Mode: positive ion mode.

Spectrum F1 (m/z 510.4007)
(255.2317, 100) (C16H31O2+)
(256.2351, 19)
(493.3746, 17) (C26H53O8+)
(494.3790, 4)
(510.3983, 10) (C26H56NO8+ precursor)
ID: [M+NH4]+ of C26H52O8; a weak lead is CCCCCCCCCCCCCC(=O)OCCOCCOCCOCCOCCOCCO or something close to it. Class: Fatty Acyls. Estimated probability 0.60. tR 416 s.
Structure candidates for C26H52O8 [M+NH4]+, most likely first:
CCCCCCCCCCCCCC(=O)OCCOCCOCCOCCOCCOCCO (0.60)
something else (0.40)

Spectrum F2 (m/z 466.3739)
(255.2320, 100) (C16H31O2+)
(256.2357, 18)
(449.3473, 13) (C24H49O7+)
ID: [M+NH4]+ of C24H48O7; a weak lead is CCCCCCCCCCCCCC(=O)OCCOCCOCCOCCOCCO or something close to it. Class: Fatty Acyls. Estimated probability 0.67. tR 417 s.
Structure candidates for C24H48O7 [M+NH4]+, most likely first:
CCCCCCCCCCCCCC(=O)OCCOCCOCCOCCOCCO (0.67)
something else (0.33)

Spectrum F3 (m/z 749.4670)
(89.0606, 3)
(171.1382, 3) (C10H19O2+)
(199.0975, 3)
(199.1304, 5) (C9H20NaO3+)
(200.1362, 3)
(215.0885, 4) (C8H16NaO5+)
(215.1252, 3)
(243.1215, 9) (C12H19O5+)
(244.1243, 3)
(285.1289, 4) (C12H22NaO6+)
(287.1468, 6)
(301.1293, 4) (C14H21O7+)
(329.1551, 6) (C14H26NaO7+)
(331.1724, 5)
(369.2305, 3)
(373.1867, 3)
(375.1992, 6)
(419.2250, 10)
(491.2466, 16) (C21H40NaO11+)
(492.2491, 5)
(505.2655, 4)
(519.2794, 10) (C23H44NaO11+)
(533.2982, 4)
(547.3134, 4)
(562.3253, 3)
(563.3305, 3)
(591.3366, 63) (C27H52NaO12+)
(592.3374, 18)
(593.3347, 3)
(607.3301, 85) (C27H52NaO13+)
(608.3300, 22)
(609.3374, 4)
(745.4722, 9)
(746.4766, 10)
(747.4713, 8)
(749.4671, 100) (C36H70NaO14+ precursor)
ID: Likely formula C36H70O14 ([M+Na]+, ion C36H70NaO14+). Another ion of the same compound would help confirm this. Estimated probability 0.75. tR 419 s.

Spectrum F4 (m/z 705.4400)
(133.0859, 4)
(199.0939, 7) (C8H16NaO4+)
(199.1347, 5)
(200.1386, 5)
(213.0716, 6) (C8H14NaO5+)
(215.0880, 6) (C8H16NaO5+)
(230.1161, 4)
(241.1051, 5)
(243.1200, 6) (C10H20NaO5+)
(287.1474, 10)
(303.1379, 4) (C21H19O2+)
(329.1583, 3)
(331.1722, 5) (C14H28NaO7+)
(345.1581, 4)
(373.1858, 7) (C18H29O8+)
(375.1971, 14)
(376.2003, 3)
(447.2194, 20) (C19H36NaO10+)
(448.2274, 6)
(461.2397, 6)
(475.2510, 11) (C21H40NaO10+)
(489.2655, 6) (C22H42NaO10+)
(503.2833, 6) (C23H44NaO10+)
(517.2980, 3)
(518.3022, 4)
(519.3154, 6)
(547.3096, 95) (C25H48NaO11+)
(548.3099, 27)
(549.3123, 8)
(563.3050, 98) (C25H48NaO12+)
(564.3091, 32)
(565.3066, 6)
(701.4420, 12)
(702.4497, 31)
(703.4489, 16)
(705.4419, 100) (C34H66NaO13+ precursor)
ID: Likely formula C34H66O13 ([M+Na]+, ion C34H66NaO13+). Estimated probability 0.80. tR 420 s.

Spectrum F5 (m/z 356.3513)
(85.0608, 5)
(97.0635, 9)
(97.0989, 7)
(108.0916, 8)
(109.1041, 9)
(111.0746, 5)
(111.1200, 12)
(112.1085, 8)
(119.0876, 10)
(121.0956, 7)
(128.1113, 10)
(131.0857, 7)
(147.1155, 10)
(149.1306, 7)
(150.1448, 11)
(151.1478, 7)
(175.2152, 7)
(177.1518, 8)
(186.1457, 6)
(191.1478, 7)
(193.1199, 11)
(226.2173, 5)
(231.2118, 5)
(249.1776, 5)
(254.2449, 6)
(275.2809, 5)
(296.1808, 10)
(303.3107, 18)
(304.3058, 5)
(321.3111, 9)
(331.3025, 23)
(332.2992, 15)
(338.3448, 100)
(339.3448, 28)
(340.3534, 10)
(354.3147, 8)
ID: Ion formula C22H46NO2+; adduct and structure open. tR 424 s.

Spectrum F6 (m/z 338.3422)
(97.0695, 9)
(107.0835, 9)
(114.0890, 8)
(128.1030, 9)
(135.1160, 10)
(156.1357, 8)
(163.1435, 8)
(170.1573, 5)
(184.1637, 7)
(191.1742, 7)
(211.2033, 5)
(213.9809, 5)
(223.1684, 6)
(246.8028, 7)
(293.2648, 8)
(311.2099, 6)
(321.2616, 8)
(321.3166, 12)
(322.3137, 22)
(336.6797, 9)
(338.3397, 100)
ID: Best ion formula, uncertain: C22H44NO+. tR 425 s.

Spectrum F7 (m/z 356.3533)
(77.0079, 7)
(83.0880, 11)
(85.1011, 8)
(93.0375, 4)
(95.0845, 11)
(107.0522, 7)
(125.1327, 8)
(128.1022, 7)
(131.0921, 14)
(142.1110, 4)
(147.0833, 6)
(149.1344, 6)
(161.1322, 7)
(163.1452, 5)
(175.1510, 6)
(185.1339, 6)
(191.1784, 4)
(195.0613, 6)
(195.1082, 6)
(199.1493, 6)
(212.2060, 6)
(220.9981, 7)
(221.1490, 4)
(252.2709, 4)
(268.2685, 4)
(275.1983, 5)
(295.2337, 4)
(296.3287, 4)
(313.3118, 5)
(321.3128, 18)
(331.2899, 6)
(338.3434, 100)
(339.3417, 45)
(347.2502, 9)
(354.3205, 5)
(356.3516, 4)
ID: Ion formula C22H46NO2+; adduct and structure open. tR 425 s.

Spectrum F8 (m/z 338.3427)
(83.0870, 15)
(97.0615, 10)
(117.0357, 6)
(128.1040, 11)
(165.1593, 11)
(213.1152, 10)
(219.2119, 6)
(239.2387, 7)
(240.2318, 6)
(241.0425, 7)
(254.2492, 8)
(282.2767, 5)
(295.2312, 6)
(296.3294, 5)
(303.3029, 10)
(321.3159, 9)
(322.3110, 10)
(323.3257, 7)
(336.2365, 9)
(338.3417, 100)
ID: Best ion formula, uncertain: C22H44NO+. tR 427 s.

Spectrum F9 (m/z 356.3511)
(75.0251, 11)
(83.0853, 16) (C6H11+)
(93.0712, 5)
(95.0113, 7)
(95.0882, 13)
(97.1095, 7)
(135.1178, 4)
(138.1284, 4)
(142.1293, 5)
(147.0872, 9)
(149.1232, 4)
(156.1129, 6)
(163.1203, 6)
(163.1493, 6)
(240.2187, 5)
(242.3069, 9)
(255.2110, 7)
(268.2543, 5)
(275.1971, 4)
(295.2718, 4)
(296.2910, 5)
(297.2108, 7)
(303.3092, 6)
(321.3087, 23)
(322.3130, 4)
(331.3102, 22)
(333.3022, 9)
(338.3399, 100) (C22H44NO+)
(339.3421, 18)
(346.1815, 4)
ID: Likely formula C22H45NO2 ([M+H]+, ion C22H46NO2+). Estimated probability 0.74. tR 427 s.

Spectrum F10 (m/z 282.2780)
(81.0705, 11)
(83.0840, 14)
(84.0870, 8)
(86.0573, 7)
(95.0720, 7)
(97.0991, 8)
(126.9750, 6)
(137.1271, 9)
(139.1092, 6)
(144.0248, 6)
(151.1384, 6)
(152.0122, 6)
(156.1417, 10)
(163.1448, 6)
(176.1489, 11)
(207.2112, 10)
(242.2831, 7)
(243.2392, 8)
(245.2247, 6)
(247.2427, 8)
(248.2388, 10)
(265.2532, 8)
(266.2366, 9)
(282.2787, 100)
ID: Best ion formula, uncertain: C18H36NO+. tR 432 s.

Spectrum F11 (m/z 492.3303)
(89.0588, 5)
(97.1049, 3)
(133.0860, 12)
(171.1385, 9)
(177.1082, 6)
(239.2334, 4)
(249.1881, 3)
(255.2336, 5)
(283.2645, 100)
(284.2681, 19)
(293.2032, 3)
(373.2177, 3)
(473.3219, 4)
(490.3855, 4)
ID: Best ion formula, uncertain: C28H46NO6+. This scan alone may not settle the call. tR 438 s.

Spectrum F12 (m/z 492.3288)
(89.0589, 12)
(95.0837, 3)
(133.0859, 9)
(144.0765, 7)
(177.1136, 5)
(210.1182, 4)
(239.2366, 6) (C16H31O+)
(283.2632, 100) (C18H35O2+)
(284.2671, 22)
(285.2702, 3)
ID: Best ion formula, uncertain: C28H46NO6+. This scan alone may not settle the call. Estimated probability 0.69. tR 439 s.

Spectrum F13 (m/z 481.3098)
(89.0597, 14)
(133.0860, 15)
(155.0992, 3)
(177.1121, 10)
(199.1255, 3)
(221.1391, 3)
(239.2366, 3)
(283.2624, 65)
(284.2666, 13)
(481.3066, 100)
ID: By mass alone: 89.0597 C4H9O2+. Commonly read as 89.0597 (polyethylene glycol unit), though other structures fit. No formula scored well. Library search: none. tR 440 s.

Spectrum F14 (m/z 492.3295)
(89.0605, 6)
(109.1035, 3)
(133.0861, 6)
(166.0930, 5)
(177.1112, 4)
(188.0990, 3)
(232.1328, 4)
(283.2636, 100) (C18H35O2+)
(284.2683, 26)
(285.2673, 3)
ID: Best ion formula, uncertain: C28H46NO6+. This scan alone may not settle the call. Estimated probability 0.74. tR 440 s.

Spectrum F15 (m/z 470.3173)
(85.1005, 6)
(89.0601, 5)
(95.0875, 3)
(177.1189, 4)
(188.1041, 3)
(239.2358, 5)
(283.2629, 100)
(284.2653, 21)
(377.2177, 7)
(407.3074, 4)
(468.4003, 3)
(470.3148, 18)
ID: By mass alone: 89.0601 C4H9O2+, 85.1005 C6H13+. No formula scored well. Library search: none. tR 440 s.

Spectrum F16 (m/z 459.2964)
(87.0440, 4) (C4H7O2+)
(89.0588, 22) (C4H9O2+)
(109.1031, 3)
(133.0859, 22)
(177.1135, 16)
(221.1392, 3)
(239.2376, 5) (C16H31O+)
(283.2631, 81) (C18H35O2+)
(284.2665, 16)
(459.2945, 100) (C24H43O8+ precursor)
ID: Best ion formula, uncertain: C24H43O8+. This scan alone may not settle the call. Estimated probability 0.75. tR 442 s.

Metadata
Organism: Homo sapiens
Acquired on: maXis
Study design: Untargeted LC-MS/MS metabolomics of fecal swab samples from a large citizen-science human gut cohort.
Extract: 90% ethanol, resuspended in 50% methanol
Material: feces
Clinical group: unhealthy (not otherwise specified)
Study: AmericanGut3K dataset
MassIVE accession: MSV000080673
